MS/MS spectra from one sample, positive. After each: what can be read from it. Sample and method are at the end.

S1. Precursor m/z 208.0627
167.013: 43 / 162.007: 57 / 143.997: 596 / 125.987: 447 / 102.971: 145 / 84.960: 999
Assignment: Likely calcium adduct ion: CaC4H14N3O4+. Estimated probability 0.65. Retention time: 941 s.

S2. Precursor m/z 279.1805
234.120: 78 / 149.023: 315 / 117.091: 256 <C6H13O2+> / 101.060: 85 <C5H9O2+> / 87.045: 725 <C4H7O2+> / 80.948: 312 / 59.050: 999 <C3H7O+> / 57.034: 52 <C3H5O+>
Assignment: Ion C13H27O6+, likely [M+H]+ of C13H26O6; structure open. Estimated probability 0.81. Retention time: 749 s.
Structure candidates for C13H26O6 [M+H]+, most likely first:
  CC(O)COC(C)COC(C)COC(C)COC=O (in silico) (11%)
  CC(COC(C)COC(C)COC(C)CO)OC=O (in silico) (3%)
  something else (86%)

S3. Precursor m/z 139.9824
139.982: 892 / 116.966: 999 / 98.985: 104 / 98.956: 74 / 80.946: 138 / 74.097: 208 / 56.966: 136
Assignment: Likely inorganic or metal-containing ion. Estimated probability 0.80. Retention time: 809 s.

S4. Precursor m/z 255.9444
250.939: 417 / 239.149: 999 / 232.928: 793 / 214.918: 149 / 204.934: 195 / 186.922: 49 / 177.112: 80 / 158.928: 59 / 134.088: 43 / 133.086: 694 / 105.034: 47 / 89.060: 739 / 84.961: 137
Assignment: Likely inorganic or metal-containing ion. Estimated probability 0.80. Retention time: 878 s.

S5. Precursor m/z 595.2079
595.207: 603 <C26H35N4O10S+ (precursor)> / 520.176: 71 <C24H30N3O8S+ (loss of C2H5NO2)> / 466.164: 173 <C21H28N3O7S+> / 388.117: 81 <C15H22N3O7S+> / 334.107: 52 <C12H20N3O6S+> / 308.090: 63 / 306.076: 56 / 288.123: 135 / 243.043: 131 <C9H11N2O4S+> / 233.059: 322 / 231.080: 72 <C9H15N2O3S+> / 179.049: 657 / 177.033: 999 / 162.022: 245 <C5H8NO3S+> / 156.066: 774 <C7H10NO3+> / 130.050: 142 <C5H8NO3+> / 96.045: 558 <C5H6NO+> / 76.022: 109 <C2H6NS+>
Assignment: Ion C26H35N4O10S+, likely [M+H]+ of C26H34N4O10S; structure open. Likely class: Carboxylic acids and derivatives. Estimated probability 0.78. Retention time: 882 s.

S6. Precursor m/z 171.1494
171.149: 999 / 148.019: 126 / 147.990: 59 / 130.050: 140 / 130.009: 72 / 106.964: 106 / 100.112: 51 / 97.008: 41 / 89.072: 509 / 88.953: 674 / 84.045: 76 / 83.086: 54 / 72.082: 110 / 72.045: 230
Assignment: The ion is C9H19N2O+. Retention time: 840 s.

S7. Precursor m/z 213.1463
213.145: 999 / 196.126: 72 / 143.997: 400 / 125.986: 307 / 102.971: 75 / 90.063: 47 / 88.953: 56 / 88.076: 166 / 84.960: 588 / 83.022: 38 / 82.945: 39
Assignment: Ion formula probably C10H22NaO3+. Another ion of the same compound would help confirm this. Much of the strong signal is not assigned to this ion. Retention time: 902 s.

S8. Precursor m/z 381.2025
336.144: 999 <C17H22NO6+ (loss of C2H7N)> / 276.123: 254 <C15H18NO4+> / 150.091: 102 <C9H12NO+> / 144.066: 240 <C6H10NO3+> / 133.065: 75 <C9H9O+> / 127.039: 100 <C6H7O3+> / 126.055: 206 <C6H8NO2+> / 105.070: 213 <C8H9+>
Assignment: Ion formula probably C19H29N2O6+. Estimated probability 0.53. Retention time: 938 s.

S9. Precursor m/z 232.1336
232.133: 141 <C14H18NO2+ (precursor)> / 214.123: 77 <C14H16NO+ (loss of H2O)> / 150.092: 92 <C9H12NO+ (loss of C5H6O)> / 133.065: 75 <C9H9O+ (loss of C5H9NO)> / 105.070: 112 <C8H9+> / 83.050: 47 <C5H7O+> / 82.066: 999 <C5H8N+>
Assignment: Ion C14H18NO2+, likely [M+H]+ of C14H17NO2; structure open. Estimated probability 0.88. Retention time: 871 s.

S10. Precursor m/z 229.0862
229.086: 999 <C14H13O3+ (precursor)> / 211.075: 17 <C14H11O2+ (loss of H2O)> / 201.091: 164 <C13H13O2+ (loss of CO)> / 197.060: 11 <C13H9O2+ (loss of CH4O)> / 186.068: 31 <C12H10O2+•> / 183.080: 20 <C13H11O+ (loss of CH2O2)> / 179.050: 11 <C13H7O+ (loss of CH6O2)> / 169.065: 29 <C12H9O+ (loss of C2H4O2)> / 164.942: 7 / 163.940: 11 / 150.063: 50 / 149.060: 8 <C9H9O2+ (loss of C5H4O)> / 141.070: 29 <C11H9+ (loss of C3H4O3)> / 131.049: 112 <C9H7O+ (loss of C5H6O2)> / 97.992: 8
Assignment: [M+H]+ of C14H12O3; probably Desmethoxyyangonin, COc1cc(C=Cc2ccccc2)oc(=O)c1 or a near isomer. Likely class: Kavalactones. Estimated probability 0.89. Retention time: 733 s.
Structure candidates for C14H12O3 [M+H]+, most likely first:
  Desmethoxyyangonin, COc1cc(C=Cc2ccccc2)oc(=O)c1 (42%)
  something else (58%)

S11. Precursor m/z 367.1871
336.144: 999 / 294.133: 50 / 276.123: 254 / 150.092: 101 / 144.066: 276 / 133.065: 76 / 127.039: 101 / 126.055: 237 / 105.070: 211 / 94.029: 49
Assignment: Precursor loses CH5N to 336.144, C3H9NO2 to 276.123. Ranked ion formulas (unconfirmed): C18H27N2O6+, score 0.80. The first would be C18H26N2O6 as [M+H]+. Assuming C18H27N2O6+: fragment formulas: 336.144 C17H22NO6+, 276.123 C15H18NO4+, 150.092 C9H12NO+, 144.066 C6H10NO3+, 133.065 C9H9O+, 127.039 C6H7O3+, 126.055 C6H8NO2+, 105.070 C8H9+, 94.029 C5H4NO+. Retention time: 942 s.

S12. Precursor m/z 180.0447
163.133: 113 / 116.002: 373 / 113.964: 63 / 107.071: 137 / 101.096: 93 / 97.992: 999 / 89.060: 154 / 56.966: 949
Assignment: Likely calcium adduct ion: CaC6H10N3O+. Estimated probability 0.94. Retention time: 841 s.

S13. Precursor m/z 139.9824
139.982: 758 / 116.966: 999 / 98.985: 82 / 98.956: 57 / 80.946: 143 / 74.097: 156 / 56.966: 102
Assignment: Likely inorganic or metal-containing ion. Estimated probability 0.80. Retention time: 837 s.

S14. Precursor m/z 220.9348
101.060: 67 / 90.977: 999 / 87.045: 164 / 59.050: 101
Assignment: No annotation. Retention time: 762 s.

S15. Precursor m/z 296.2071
279.180: 301 <C13H27O6+ (loss of NH3)> / 251.185: 175 <C12H27O5+ (loss of CH3NO)> / 203.128: 45 <C10H19O4+ (loss of C3H11NO2)> / 175.133: 94 <C9H19O3+> / 163.097: 59 <C7H15O4+> / 117.091: 419 <C6H13O2+> / 101.060: 117 <C5H9O2+> / 87.045: 999 <C4H7O2+> / 59.050: 973 <C3H7O+> / 57.034: 59 <C3H5O+>
Assignment: Ion C13H30NO6+, likely [M+NH4]+ of C13H26O6; structure open. Estimated probability 0.79. Retention time: 746 s.
Structure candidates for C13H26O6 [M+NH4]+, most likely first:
  CC(COC(C)COC(C)COC(C)CO)OC=O (in silico) (7%)
  O=COCCCOCCCOCCCOCCCO (in silico) (5%)
  CC(O)COC(C)COC(C)COC(C)COC=O (in silico) (5%)
  something else (83%)

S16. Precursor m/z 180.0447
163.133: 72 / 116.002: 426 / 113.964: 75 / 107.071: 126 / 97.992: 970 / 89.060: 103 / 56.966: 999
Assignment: Likely calcium adduct ion: CaC6H10N3O+. Estimated probability 0.94. Retention time: 906 s.

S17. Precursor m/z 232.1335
232.133: 335 <C14H18NO2+ (precursor)> / 214.094: 44 / 186.100: 112 / 182.068: 57 / 156.090: 53 / 154.073: 67 / 150.091: 999 <C9H12NO+ (loss of C5H6O)> / 133.065: 553 <C9H9O+ (loss of C5H9NO)> / 131.049: 142 <C9H7O+> / 116.058: 124 / 115.055: 78 <C9H7+> / 105.070: 661 <C8H9+> / 100.076: 227 <C5H10NO+> / 83.050: 610 <C5H7O+> / 82.066: 615 <C5H8N+>
Assignment: Ion C14H18NO2+, likely [M+H]+ of C14H17NO2; structure open. Estimated probability 0.73. Retention time: 760 s.

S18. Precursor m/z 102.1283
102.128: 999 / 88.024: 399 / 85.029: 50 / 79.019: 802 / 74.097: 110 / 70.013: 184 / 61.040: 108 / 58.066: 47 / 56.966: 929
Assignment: Precursor loses C2H4 to 74.097. Retention time: 904 s.

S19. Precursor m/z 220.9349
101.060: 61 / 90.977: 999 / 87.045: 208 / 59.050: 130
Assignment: No confident match or formula. Retention time: 934 s.

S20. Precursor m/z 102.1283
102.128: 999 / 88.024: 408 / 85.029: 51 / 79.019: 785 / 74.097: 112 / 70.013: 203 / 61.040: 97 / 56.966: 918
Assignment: Ion formula probably C6H16N+. The call may need more than this one scan. Much of the strong signal is not assigned to this ion. Retention time: 793 s.

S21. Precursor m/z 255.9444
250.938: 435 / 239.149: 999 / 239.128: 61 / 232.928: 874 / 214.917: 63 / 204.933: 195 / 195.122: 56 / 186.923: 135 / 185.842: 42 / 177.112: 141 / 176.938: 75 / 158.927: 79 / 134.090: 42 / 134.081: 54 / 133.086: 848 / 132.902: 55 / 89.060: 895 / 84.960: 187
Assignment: Likely inorganic or metal-containing ion. Estimated probability 0.80. Retention time: 791 s.

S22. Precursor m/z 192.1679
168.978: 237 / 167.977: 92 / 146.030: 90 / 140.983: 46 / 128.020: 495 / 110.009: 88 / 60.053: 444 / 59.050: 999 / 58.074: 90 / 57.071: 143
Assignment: The ion is C10H23O3+. What was isolated is the M+1 isotope of that ion. Retention time: 892 s.

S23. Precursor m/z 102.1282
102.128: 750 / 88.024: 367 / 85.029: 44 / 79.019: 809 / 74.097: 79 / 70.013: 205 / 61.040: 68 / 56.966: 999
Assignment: Ion formula probably C6H16N+. The call may need more than this one scan. Much of the strong signal is not assigned to this ion. Retention time: 741 s.

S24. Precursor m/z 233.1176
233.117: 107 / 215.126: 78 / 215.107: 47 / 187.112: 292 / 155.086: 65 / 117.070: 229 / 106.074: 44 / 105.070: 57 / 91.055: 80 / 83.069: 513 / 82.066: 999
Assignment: The ion is C14H17O3+. Retention time: 844 s.

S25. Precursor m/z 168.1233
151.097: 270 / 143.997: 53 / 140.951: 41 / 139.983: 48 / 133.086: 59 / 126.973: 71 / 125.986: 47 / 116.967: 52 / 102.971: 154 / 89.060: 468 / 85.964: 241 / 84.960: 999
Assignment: Ion C6H18NO4+, likely [M+NH4]+ of C6H14O4; structure open. Much of the strong signal is not assigned to this ion. Retention time: 829 s.

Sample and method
Organism: Piper methysticum
Acquired on: Q Exactive
Strain: Issa
Material: stem
Dataset: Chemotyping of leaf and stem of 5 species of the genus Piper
